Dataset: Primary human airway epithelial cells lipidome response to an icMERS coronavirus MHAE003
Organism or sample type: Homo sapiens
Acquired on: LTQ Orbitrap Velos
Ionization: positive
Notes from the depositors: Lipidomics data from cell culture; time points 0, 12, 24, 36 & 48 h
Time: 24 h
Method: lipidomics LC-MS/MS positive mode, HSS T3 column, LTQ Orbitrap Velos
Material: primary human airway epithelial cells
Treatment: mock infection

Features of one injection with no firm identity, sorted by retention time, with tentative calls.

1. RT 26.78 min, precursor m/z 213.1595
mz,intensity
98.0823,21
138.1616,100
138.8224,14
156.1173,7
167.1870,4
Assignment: The ion is C11H21N2O2+. This scan alone may not settle the call. Some main peaks are unassigned, so the spectrum may be mixed.

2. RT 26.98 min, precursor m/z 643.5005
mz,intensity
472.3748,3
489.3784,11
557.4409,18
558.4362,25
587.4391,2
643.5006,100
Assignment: Reads as inorganic or metal-containing ion. This scan alone may not settle the call. (p = 0.78)

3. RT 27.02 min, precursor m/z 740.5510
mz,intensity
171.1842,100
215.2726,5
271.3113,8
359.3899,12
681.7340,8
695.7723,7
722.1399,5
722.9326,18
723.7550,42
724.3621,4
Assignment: Best ion formula, uncertain: C38H78NO12+. This scan alone may not settle the call. Some main peaks are unassigned, so the spectrum may be mixed.

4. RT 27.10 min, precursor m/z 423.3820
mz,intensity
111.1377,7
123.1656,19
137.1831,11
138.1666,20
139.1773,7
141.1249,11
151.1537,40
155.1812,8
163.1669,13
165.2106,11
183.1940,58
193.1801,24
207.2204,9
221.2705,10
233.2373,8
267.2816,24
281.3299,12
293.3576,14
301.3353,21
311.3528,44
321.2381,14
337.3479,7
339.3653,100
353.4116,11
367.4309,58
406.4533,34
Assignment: The ion is C27H51O3+. This scan alone may not settle the call. Some main peaks are unassigned, so the spectrum may be mixed.

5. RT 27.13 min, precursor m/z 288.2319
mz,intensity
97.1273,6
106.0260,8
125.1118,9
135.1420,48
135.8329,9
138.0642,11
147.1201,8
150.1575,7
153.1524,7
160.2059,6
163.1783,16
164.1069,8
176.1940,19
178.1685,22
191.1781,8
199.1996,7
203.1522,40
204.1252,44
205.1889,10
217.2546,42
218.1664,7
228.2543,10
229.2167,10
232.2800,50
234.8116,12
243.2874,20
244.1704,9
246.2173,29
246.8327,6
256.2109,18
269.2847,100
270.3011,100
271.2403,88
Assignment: Best ion formula, uncertain: C19H30NO+. This scan alone may not settle the call.

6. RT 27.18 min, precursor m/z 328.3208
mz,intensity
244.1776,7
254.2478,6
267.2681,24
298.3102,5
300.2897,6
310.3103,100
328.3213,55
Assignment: Tentatively NAE 18:0, CCCCCCCCCCCCCCCCCC(=O)NCCO or a related isomer (C20H41NO2, [M+H]+). (p = 0.57).
Chance of each structure for C20H41NO2 [M+H]+: 0.35 NAE 18:0, CCCCCCCCCCCCCCCCCC(=O)NCCO | 0.07 N-(hydroxymethyl)-N-methyloctadecanamide, CCCCCCCCCCCCCCCCCC(=O)N(C)CO | 0.58 something else
Annotated peaks: 254.2478 C16H32NO+ loss of C4H10O | 267.2681 C18H35O+ loss of C2H7NO | 298.3102 C19H40NO+ loss of CH2O | 300.2897 C18H38NO2+ loss of C2H4 | 310.3103 C20H40NO+ loss of H2O | 328.3213 precursor

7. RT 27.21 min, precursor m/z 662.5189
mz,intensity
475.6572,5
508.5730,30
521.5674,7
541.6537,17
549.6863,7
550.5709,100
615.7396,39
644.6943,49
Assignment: Reads as inorganic or metal-containing ion. This scan alone may not settle the call. (p = 0.77)

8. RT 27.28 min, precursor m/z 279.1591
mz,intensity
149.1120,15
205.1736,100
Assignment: The ion is C16H23O4+. This scan alone may not settle the call. Some main peaks are unassigned, so the spectrum may be mixed.

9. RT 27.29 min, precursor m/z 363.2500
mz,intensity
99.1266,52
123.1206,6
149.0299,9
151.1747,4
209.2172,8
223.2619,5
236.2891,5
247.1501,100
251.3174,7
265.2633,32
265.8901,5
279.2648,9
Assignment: The ion is C22H35O4+. This scan alone may not settle the call.

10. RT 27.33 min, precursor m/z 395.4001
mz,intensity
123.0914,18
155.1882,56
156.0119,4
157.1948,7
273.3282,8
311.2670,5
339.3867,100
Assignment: Best ion formula, uncertain: C25H51N2O+. This scan alone may not settle the call. (p = 0.76).
Annotated peaks: 123.0914 C7H11N2+

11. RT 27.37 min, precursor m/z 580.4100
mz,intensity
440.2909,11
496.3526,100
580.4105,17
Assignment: Best ion formula, uncertain: C35H54N3O4+. (p = 0.64).
Annotated peaks: 440.2909 C26H38N3O3+ | 496.3526 C30H46N3O3+ loss of C5H8O | 580.4105 precursor

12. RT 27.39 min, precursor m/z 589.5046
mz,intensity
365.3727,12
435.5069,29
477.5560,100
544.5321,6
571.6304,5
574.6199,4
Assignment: Reads as inorganic or metal-containing ion. (p = 0.80)

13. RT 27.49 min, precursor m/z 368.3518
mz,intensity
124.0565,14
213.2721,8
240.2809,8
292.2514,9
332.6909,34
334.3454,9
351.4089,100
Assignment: Best ion formula, uncertain: C23H46NO2+. Some main peaks are unassigned, so the spectrum may be mixed.

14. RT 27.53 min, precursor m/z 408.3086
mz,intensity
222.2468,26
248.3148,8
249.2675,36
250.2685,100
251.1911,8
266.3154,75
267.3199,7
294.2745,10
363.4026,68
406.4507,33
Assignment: Best ion formula, uncertain: C24H42NO4+. This scan alone may not settle the call. Some main peaks are unassigned, so the spectrum may be mixed.

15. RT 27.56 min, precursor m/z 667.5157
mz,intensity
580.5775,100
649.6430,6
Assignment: Reads as inorganic or metal-containing ion. (p = 0.80)

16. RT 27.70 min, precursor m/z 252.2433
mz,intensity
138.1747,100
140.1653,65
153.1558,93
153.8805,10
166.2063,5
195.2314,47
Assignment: The ion is C15H30N3+. This scan alone may not settle the call. Some main peaks are unassigned, so the spectrum may be mixed.
